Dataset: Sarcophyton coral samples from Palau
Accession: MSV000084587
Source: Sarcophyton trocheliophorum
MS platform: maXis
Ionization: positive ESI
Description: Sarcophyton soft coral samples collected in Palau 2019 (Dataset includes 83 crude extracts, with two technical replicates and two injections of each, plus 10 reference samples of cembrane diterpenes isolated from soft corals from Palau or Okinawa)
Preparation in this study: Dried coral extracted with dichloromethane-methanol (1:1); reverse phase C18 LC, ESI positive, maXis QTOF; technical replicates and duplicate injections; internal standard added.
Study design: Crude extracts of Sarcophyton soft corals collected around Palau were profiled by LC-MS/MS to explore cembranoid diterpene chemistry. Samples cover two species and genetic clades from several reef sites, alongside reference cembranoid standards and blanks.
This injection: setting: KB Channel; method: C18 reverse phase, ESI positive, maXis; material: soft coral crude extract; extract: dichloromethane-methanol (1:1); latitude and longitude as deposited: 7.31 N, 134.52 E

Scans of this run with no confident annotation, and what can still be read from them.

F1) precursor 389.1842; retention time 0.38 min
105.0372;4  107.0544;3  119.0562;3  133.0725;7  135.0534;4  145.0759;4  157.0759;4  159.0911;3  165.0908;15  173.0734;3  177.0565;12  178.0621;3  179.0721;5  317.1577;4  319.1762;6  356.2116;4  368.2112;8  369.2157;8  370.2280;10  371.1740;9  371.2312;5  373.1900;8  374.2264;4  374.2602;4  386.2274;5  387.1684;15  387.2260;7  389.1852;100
Losses from the precursor: H2O to 371.1740. By mass alone: 145.0759 C9H9N2+.

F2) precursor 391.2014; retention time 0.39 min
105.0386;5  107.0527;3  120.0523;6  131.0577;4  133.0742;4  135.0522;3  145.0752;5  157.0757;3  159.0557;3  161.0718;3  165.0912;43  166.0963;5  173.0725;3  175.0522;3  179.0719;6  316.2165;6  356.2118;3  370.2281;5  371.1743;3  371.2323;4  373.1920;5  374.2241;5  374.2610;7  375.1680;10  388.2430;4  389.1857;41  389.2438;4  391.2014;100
Best ion formula, uncertain: C24H27N2O3+. A better scan would help confirm this.

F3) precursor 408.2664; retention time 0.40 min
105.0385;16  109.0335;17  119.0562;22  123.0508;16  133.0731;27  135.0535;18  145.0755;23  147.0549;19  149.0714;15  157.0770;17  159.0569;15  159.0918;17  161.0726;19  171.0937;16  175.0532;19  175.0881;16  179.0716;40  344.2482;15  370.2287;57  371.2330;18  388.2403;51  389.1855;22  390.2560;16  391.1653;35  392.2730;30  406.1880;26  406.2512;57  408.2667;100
Losses from the precursor: H2O to 390.2560. By mass alone: 145.0755 C9H9N2+.

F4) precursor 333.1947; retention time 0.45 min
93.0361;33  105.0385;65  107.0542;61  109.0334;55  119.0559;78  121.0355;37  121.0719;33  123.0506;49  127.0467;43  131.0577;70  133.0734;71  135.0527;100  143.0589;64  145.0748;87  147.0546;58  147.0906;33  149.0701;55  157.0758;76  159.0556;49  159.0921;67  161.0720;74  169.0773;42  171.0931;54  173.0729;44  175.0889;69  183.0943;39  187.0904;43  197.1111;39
No confident match or formula.

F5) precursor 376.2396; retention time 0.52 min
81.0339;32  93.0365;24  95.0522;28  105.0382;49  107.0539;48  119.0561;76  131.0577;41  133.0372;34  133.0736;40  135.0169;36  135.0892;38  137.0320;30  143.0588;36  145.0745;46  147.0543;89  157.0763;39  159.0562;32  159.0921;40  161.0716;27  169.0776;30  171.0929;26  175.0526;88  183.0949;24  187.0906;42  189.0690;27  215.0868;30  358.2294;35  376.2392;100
Losses from the precursor: H2O to 358.2294. By mass alone: 81.0339 C5H5O+.

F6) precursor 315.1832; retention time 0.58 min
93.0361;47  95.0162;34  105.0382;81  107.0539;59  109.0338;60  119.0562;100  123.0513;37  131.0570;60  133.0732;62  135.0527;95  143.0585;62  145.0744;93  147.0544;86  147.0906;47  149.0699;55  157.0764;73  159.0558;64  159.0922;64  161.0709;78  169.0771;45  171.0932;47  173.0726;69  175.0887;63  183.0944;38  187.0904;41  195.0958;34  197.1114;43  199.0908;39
Unknown.

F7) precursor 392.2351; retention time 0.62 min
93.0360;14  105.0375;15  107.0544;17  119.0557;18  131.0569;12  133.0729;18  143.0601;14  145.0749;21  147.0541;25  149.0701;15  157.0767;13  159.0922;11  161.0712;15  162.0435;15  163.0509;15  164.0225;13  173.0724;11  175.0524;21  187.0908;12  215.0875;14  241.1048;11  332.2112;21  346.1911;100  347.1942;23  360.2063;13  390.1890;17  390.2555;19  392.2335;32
No annotation.

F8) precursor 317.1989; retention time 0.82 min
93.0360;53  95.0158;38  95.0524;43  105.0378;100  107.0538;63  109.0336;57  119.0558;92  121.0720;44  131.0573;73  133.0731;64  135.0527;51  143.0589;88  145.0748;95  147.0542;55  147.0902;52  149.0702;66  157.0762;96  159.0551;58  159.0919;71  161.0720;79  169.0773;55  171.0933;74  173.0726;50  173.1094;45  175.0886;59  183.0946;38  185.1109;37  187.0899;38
Unassigned.

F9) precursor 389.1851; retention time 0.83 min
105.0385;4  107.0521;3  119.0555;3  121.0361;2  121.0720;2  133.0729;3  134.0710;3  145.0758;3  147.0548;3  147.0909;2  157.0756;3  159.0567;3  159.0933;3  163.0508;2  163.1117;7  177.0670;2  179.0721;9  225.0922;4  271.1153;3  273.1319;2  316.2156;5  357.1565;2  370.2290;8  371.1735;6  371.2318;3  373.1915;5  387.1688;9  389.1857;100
Losses from the precursor: H2O to 371.1735. By mass alone: 163.1117 C11H15O+, 145.0758 C9H9N2+, 134.0710 C7H8N3+.

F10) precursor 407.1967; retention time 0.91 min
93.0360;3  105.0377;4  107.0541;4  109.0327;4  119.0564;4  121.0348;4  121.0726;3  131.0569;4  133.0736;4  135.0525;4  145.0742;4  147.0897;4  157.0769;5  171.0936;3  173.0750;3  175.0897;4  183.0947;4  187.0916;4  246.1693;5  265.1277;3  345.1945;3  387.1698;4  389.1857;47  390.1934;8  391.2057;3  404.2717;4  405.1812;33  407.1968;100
Losses from the precursor: H2O to 389.1857. Ranked ion formulas (unconfirmed): C16H31N4O6S+, score 0.09.

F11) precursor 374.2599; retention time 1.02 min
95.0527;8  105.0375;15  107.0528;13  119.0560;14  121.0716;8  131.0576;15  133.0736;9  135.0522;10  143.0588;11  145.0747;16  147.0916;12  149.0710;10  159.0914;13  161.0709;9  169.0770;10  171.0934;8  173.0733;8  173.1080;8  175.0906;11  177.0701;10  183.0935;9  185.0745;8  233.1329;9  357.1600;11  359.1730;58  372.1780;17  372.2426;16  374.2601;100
No annotation.

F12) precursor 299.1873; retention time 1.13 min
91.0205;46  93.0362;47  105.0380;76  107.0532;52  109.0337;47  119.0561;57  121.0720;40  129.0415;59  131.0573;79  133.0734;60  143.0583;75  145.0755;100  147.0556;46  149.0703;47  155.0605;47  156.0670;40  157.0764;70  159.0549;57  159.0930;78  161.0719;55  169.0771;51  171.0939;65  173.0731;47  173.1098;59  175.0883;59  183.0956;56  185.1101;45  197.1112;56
By mass alone: 145.0755 C9H9N2+.

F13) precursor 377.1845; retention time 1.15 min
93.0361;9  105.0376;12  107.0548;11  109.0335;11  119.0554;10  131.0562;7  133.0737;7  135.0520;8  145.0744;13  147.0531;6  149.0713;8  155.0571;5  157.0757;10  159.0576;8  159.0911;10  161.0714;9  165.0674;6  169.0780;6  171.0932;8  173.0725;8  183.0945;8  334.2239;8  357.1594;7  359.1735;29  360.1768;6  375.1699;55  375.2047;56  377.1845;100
Losses from the precursor: H2O to 359.1735.

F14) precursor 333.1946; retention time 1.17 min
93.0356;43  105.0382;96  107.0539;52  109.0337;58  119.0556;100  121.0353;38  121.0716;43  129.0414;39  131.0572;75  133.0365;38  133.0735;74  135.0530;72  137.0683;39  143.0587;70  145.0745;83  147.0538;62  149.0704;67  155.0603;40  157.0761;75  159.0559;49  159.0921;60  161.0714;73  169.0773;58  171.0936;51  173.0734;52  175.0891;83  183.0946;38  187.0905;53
Unassigned.

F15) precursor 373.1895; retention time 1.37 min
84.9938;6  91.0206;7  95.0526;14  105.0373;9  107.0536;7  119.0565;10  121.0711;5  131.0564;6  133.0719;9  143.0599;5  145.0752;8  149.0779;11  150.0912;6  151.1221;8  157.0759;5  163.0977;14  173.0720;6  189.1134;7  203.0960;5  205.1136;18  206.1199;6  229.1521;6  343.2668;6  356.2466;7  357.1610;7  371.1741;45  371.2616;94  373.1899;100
By mass alone: 163.0977 C8H11N4+, 150.0912 C9H12NO+.

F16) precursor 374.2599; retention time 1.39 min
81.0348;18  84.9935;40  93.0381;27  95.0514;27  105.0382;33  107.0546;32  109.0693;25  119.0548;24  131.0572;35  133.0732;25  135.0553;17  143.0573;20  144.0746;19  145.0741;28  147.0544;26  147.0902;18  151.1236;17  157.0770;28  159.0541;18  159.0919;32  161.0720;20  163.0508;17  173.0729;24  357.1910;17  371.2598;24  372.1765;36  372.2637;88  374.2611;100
No annotation.

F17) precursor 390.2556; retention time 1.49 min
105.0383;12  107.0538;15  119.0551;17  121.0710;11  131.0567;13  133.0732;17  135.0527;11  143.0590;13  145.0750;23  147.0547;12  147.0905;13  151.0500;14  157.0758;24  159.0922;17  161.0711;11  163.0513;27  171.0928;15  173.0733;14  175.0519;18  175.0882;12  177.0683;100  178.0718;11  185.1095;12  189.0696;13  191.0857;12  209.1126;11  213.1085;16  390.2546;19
Not annotated.

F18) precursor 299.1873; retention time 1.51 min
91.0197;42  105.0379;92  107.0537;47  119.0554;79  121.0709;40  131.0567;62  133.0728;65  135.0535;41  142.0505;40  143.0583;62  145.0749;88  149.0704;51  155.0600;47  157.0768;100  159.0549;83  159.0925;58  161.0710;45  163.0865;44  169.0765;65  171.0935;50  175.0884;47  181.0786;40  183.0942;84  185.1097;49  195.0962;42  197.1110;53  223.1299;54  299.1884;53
By mass alone: 169.0765 C11H9N2+.

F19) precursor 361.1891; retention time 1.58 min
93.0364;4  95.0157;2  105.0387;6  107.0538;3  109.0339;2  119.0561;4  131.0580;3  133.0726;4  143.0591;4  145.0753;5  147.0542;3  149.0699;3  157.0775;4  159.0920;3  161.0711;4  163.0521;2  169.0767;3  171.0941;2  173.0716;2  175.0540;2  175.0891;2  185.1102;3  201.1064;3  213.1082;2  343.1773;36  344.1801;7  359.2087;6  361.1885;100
Losses from the precursor: H2O to 343.1773. Peaks explained: 343.1773 C21H24N2NaO+, 173.0716 C10H9N2O+, 169.0767 C11H9N2+, 145.0753 C9H9N2+. Best ion formula, uncertain: C21H26N2NaO2+. Confidence 0.51.
